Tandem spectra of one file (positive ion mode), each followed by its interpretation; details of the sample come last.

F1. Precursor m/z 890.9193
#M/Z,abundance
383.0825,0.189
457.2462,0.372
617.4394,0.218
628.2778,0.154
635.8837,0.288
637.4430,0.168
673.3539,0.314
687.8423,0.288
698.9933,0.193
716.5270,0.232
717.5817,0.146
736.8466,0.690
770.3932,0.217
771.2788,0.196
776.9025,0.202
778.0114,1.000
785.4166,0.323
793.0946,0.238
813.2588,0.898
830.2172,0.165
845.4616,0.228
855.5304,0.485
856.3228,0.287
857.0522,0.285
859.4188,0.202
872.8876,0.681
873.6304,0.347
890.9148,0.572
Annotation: Precursor loses C8H13NO5 to 687.8423. No formula scored well. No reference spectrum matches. It comes off at 143 s.

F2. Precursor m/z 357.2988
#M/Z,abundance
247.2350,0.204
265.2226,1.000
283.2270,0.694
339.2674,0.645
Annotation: Ion formula probably C21H41O4+. A better scan would help confirm this. Much of the strong signal is not assigned to this ion. It comes off at 581 s.

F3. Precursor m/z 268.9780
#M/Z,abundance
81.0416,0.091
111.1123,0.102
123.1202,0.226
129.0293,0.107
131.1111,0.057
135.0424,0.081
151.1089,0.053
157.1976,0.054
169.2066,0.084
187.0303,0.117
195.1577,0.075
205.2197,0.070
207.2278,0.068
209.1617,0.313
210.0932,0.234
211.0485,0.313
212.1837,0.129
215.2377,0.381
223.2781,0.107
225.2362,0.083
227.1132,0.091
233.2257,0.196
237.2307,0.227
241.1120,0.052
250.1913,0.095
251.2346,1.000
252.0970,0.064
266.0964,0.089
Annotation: Likely inorganic or metal-containing ion. A better scan would help confirm this. (p = 0.78). It comes off at 785 s.

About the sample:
Sample origin: Homo sapiens
Sample: material: plasma; extract: modified Folch chloroform/methanol; method: LC-MS positive mode, Orbitrap Velos, CSH column
Title: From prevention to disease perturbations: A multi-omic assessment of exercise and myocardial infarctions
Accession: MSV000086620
